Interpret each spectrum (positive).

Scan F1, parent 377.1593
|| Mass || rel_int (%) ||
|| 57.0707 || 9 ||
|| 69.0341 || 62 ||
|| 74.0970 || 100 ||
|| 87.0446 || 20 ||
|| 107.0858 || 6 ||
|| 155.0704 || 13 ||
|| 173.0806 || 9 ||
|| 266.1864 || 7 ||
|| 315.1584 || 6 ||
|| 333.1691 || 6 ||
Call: Tentative composition C20H25O7+. Much of the strong signal is not assigned to this ion. tR 254 s.

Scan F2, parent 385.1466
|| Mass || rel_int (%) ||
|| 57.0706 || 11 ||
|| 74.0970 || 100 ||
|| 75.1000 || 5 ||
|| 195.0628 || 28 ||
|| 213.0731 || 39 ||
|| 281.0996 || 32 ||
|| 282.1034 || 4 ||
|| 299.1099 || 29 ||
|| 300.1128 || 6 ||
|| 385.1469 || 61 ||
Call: Tentative composition C16H26NaO9+. This ion alone may not settle the call. tR 255 s.
Peaks:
- 385.1469: precursor
- 299.1099: C12H20NaO7+ (C4H6O2 lost)
- 281.0996: C12H18NaO6+
- 213.0731: C8H14NaO5+
- 195.0628: C8H12NaO4+
- 57.0706: C4H9+

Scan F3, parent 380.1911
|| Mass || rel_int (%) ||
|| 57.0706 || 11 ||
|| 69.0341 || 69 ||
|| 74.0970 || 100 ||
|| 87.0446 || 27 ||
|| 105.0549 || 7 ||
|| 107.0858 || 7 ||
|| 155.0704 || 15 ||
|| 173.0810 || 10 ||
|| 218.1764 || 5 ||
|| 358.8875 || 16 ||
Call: Tentative composition C16H30NO9+. This ion alone may not settle the call. tR 256 s.
Peaks:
- 218.1764: C11H24NO3+
- 173.0810: C8H13O4+
- 155.0704: C8H11O3+
- 107.0858: C8H11+
- 105.0549: C4H9O3+
- 87.0446: C4H7O2+
- 69.0341: C4H5O+
- 57.0706: C4H9+

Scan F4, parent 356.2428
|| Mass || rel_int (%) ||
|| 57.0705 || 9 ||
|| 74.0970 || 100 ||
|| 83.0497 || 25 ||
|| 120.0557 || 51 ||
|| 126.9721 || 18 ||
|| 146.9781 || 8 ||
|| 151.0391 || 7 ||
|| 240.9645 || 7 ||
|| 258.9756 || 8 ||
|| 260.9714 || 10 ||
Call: Tentative composition C19H34NO5+. tR 256 s.
Peaks:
- 151.0391: C8H7O3+
- 83.0497: C5H7O+
- 57.0705: C4H9+

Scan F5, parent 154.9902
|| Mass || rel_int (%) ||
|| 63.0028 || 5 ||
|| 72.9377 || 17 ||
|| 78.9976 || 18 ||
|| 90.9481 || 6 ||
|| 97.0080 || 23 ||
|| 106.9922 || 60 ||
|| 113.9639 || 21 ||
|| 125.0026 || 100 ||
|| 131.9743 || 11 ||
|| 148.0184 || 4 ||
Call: Likely iron adduct ion: FeC4H7N2O+. A better scan would help confirm this. tR 256 s.

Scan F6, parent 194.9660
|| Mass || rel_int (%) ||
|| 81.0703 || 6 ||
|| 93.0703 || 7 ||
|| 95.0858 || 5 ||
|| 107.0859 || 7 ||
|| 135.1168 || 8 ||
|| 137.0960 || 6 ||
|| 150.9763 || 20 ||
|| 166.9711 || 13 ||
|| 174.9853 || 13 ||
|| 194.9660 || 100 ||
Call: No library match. No confident formula. Precursor loses CO to 166.9711, CO2 to 150.9763. tR 256 s.

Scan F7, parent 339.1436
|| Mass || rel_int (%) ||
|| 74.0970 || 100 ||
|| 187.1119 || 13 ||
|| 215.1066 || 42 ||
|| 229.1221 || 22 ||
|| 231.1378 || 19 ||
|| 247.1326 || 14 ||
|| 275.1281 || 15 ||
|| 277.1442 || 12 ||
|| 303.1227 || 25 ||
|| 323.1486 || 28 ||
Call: C17H23O7+; most likely C17H22O7 as [M+H]+. No structure assigned. tR 256 s.
Peaks:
- 303.1227: C17H19O5+ (2 H2O lost)
- 277.1442: C16H21O4+ (CH2O3 lost)
- 275.1281: C16H19O4+ (CH2O2 + H2O lost)
- 247.1326: C15H19O3+ (C2H4O4 lost)
- 231.1378: C15H19O2+
- 229.1221: C15H17O2+
- 215.1066: C14H15O2+
- 187.1119: C13H15O+

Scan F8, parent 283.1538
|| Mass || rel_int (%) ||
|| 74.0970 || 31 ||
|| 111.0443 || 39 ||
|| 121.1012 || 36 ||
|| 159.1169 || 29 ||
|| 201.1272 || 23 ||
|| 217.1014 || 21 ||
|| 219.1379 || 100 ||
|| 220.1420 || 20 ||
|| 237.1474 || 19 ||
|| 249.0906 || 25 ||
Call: C15H23O5+; most likely C15H22O5 as [M+H]+. No structure assigned. tR 256 s.
Peaks:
- 219.1379: C14H19O2+ (CH2O2 + H2O lost)
- 201.1272: C14H17O+ (CH6O4 lost)
- 159.1169: C12H15+
- 111.0443: C6H7O2+

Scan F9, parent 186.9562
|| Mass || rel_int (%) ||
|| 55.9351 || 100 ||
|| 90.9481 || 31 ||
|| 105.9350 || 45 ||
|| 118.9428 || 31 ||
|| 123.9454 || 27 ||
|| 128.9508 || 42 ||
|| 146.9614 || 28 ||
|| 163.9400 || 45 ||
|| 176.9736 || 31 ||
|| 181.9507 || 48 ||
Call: Likely inorganic or metal-containing ion. tR 256 s.

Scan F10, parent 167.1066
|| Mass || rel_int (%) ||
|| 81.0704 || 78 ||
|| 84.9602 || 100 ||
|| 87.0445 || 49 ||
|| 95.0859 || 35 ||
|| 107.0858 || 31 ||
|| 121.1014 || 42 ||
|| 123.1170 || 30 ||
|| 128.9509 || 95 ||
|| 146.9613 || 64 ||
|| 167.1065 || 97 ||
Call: C10H15O2+; most likely C10H14O2 as [M+H]+. No structure assigned. tR 257 s.
Peaks:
- 167.1065: precursor
- 123.1170: C9H15+ (CO2 lost)
- 107.0858: C8H11+ (C2H4O2 lost)
- 95.0859: C7H11+ (C3H4O2 lost)
- 87.0445: C4H7O2+ (C6H8 lost)
- 81.0704: C6H9+ (C4H6O2 lost)

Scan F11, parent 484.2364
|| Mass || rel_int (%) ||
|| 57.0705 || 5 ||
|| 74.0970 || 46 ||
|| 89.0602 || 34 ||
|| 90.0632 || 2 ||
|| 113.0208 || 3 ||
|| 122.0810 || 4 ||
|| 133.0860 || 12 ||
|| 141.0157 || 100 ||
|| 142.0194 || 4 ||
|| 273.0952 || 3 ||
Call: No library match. Candidate ion formulas, none certain: C18H39NNaO12+, score 0.32. Small ions: 89.0602 C4H9O2+, 74.0970 C4H12N+. tR 257 s.

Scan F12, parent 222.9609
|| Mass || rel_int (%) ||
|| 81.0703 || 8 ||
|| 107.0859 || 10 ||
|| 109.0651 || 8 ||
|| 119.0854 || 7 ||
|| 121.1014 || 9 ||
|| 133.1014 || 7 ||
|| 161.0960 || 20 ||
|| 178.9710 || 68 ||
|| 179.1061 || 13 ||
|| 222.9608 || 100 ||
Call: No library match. No confident formula. Precursor loses CO2 to 178.9710. tR 260 s.

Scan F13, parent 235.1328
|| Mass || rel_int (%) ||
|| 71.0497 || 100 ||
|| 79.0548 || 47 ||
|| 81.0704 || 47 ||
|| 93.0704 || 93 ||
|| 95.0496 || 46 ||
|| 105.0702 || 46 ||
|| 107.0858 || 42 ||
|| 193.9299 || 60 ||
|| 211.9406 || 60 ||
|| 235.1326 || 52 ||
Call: C14H19O3+; most likely C14H18O3 as [M+H]+. No structure assigned. tR 260 s.
Peaks:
- 235.1326: precursor
- 107.0858: C8H11+
- 105.0702: C8H9+
- 95.0496: C6H7O+
- 93.0704: C7H9+
- 81.0704: C6H9+
- 79.0548: C6H7+
- 71.0497: C4H7O+

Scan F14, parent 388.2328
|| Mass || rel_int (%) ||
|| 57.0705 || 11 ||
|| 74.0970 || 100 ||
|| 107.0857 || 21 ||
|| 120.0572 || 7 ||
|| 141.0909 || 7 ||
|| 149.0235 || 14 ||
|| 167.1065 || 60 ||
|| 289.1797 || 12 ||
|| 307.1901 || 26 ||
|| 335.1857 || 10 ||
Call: Tentative composition C19H34NO7+. tR 261 s.
Peaks:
- 335.1857: C19H27O5+ (2 H2O + NH3 lost)
- 307.1901: C18H27O4+ (CH7NO3 lost)
- 289.1797: C18H25O3+ (CH9NO4 lost)
- 167.1065: C10H15O2+
- 149.0235: C8H5O3+
- 141.0909: C8H13O2+
- 107.0857: C8H11+
- 57.0705: C4H9+

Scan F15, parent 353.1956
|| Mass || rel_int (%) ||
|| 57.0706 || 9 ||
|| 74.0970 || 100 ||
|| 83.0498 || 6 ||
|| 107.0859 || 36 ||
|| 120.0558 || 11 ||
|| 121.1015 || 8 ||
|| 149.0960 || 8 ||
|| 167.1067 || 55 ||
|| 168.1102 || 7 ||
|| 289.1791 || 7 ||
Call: C19H29O6+; most likely C19H28O6 as [M+H]+. No structure assigned. tR 263 s.

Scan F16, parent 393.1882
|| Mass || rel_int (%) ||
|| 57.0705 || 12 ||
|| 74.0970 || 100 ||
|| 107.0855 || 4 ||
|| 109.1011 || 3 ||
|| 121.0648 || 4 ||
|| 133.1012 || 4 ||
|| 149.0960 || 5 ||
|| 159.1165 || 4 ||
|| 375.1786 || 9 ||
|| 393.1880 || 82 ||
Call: Tentative composition C19H30NaO7+. This ion alone may not settle the call. Much of the strong signal is not assigned to this ion. tR 263 s.

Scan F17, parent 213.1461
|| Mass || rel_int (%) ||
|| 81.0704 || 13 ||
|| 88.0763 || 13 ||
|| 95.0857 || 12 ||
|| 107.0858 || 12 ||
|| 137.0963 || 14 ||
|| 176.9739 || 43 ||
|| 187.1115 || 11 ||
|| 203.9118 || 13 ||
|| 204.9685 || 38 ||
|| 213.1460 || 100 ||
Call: Ion formula C10H22NaO3+; adduct and structure open. This ion alone may not settle the call. tR 263 s.

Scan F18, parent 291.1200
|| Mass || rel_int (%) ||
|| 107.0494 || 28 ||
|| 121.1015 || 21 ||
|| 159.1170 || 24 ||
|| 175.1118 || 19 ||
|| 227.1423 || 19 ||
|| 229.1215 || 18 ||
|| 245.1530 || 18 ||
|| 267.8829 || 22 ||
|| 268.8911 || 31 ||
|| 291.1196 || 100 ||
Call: C14H20NaO5+; most likely C14H20O5 as [M+Na]+. No structure assigned. This ion alone may not settle the call. tR 265 s.
Peaks:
- 291.1196: precursor
- 175.1118: C12H15O+
- 159.1170: C12H15+
- 107.0494: C7H7O+

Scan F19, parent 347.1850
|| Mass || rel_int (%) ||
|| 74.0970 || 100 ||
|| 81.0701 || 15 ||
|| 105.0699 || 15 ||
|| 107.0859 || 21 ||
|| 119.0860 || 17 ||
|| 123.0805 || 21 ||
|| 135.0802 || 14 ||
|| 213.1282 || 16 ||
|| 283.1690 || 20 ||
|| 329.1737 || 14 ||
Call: Ion formula C20H27O5+; adduct and structure open. tR 266 s.
Peaks:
- 283.1690: C19H23O2+ (CH2O2 + H2O lost)
- 213.1282: C15H17O+
- 135.0802: C9H11O+
- 123.0805: C8H11O+
- 119.0860: C9H11+
- 107.0859: C8H11+
- 105.0699: C8H9+
- 81.0701: C6H9+

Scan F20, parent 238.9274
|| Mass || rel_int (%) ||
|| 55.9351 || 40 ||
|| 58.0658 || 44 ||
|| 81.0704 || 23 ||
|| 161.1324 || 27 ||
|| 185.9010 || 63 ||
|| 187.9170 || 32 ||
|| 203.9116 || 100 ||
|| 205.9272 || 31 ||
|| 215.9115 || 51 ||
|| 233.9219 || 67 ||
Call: Likely iron adduct ion: FeC4H6NO5Cl+. tR 266 s.

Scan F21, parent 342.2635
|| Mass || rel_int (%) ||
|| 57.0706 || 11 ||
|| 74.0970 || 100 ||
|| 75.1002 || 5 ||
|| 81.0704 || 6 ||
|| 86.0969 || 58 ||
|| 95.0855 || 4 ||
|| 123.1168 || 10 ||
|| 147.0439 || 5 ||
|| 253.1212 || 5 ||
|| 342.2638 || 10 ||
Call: Tentative composition C19H36NO4+. tR 266 s.
Peaks:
- 342.2638: precursor
- 147.0439: C9H7O2+
- 123.1168: C9H15+
- 95.0855: C7H11+
- 86.0969: C5H12N+
- 81.0704: C6H9+
- 74.0970: C4H12N+
- 57.0706: C4H9+

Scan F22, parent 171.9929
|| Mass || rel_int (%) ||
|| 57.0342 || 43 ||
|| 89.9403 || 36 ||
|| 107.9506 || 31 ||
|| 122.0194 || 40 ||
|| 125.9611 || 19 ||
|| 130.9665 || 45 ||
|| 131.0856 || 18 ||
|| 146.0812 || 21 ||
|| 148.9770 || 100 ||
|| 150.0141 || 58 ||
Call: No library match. No confident formula. tR 266 s.

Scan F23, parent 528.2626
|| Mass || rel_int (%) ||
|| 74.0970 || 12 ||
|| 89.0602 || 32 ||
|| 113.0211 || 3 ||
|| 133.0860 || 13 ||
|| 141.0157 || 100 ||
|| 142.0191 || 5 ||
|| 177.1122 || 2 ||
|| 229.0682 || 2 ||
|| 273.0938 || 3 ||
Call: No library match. No confident formula. Small ions: 89.0602 C4H9O2+, 74.0970 C4H12N+. tR 267 s.

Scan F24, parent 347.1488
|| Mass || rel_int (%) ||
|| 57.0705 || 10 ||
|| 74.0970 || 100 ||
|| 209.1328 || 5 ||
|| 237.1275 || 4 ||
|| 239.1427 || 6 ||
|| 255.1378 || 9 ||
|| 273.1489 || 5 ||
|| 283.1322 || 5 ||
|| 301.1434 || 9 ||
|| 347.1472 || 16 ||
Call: C19H23O6+; most likely C19H22O6 as [M+H]+. No structure assigned. Much of the strong signal is not assigned to this ion. tR 268 s.

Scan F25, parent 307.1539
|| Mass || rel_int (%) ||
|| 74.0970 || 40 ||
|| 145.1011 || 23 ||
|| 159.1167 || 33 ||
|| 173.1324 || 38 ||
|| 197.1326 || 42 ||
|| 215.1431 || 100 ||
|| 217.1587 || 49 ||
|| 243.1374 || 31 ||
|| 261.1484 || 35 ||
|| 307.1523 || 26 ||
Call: C17H23O5+; most likely C17H22O5 as [M+H]+. No structure assigned. tR 268 s.
Chance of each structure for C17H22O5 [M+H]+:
- Tenulin, CC1CC2OC(=O)C3(C)C2C(OC3(C)O)C2(C)C(=O)C=CC12, p=19%
- CC1CCC23C4C(=O)OC2(C1)OC1OC(=O)C4C1(C)C3(C)C, p=7%
- CC(C)(C)C1C2OC(=O)C1C1(C)CC3OC34C(=O)OC2C14C, p=6%
- none of these, p=68%
Peaks:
- 307.1523: precursor
- 261.1484: C16H21O3+ (CH2O2 lost)
- 217.1587: C15H21O+ (C2H2O4 lost)
- 215.1431: C15H19O+ (C2H4O4 lost)
- 197.1326: C15H17+
- 173.1324: C13H17+
- 159.1167: C12H15+
- 145.1011: C11H13+

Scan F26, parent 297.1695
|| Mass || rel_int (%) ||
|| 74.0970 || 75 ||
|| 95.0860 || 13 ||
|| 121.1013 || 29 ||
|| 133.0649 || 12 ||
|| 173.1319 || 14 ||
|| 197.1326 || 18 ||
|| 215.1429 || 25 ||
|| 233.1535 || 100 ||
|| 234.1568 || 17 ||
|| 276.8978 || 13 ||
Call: C16H25O5+; most likely C16H24O5 as [M+H]+. No structure assigned. tR 270 s.
Peaks:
- 233.1535: C15H21O2+ (CH2O2 + H2O lost)
- 215.1429: C15H19O+ (CH6O4 lost)
- 197.1326: C15H17+
- 173.1319: C13H17+
- 133.0649: C9H9O+
- 95.0860: C7H11+

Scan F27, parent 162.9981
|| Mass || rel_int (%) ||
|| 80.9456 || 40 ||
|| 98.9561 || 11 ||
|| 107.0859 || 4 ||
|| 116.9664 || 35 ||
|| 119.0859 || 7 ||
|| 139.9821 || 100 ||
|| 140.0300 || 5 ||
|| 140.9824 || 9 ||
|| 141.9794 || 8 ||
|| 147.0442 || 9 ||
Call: Likely inorganic or metal-containing ion. tR 270 s.

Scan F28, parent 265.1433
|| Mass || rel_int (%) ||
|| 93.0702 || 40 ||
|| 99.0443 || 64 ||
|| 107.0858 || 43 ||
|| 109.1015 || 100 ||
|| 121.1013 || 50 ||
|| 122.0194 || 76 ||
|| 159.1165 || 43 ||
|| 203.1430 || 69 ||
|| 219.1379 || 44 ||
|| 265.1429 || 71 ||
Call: C15H21O4+; most likely C15H20O4 as [M+H]+. No structure assigned. tR 274 s.
Peaks:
- 265.1429: precursor
- 219.1379: C14H19O2+ (CH2O2 lost)
- 203.1430: C14H19O+ (CH2O3 lost)
- 159.1165: C12H15+
- 109.1015: C8H13+
- 107.0858: C8H11+
- 99.0443: C5H7O2+
- 93.0702: C7H9+

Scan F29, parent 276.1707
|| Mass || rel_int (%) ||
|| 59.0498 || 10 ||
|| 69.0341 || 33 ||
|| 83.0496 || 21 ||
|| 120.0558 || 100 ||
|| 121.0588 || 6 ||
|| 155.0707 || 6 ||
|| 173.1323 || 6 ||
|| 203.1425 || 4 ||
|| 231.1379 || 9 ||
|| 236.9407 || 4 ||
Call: Tentative composition C15H22N3O2+. tR 274 s.
Peaks:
- 173.1323: C13H17+
- 120.0558: C6H6N3+
- 83.0496: C5H7O+
- 69.0341: C4H5O+
- 59.0498: C3H7O+

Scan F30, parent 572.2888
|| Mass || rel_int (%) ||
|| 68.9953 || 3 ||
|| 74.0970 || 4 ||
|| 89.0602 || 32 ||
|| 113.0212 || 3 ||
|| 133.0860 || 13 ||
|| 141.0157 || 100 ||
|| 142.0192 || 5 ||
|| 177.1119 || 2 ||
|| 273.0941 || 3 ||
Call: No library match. No confident formula. Small ions: 89.0602 C4H9O2+. tR 276 s.

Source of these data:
Source given for the study: environmental samples
MS platform: Q Exactive HF
Preparation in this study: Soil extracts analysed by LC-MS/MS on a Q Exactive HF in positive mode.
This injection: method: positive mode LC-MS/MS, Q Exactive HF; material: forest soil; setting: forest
Dataset: Tuebingen Forest Soil Meta-Metabolome
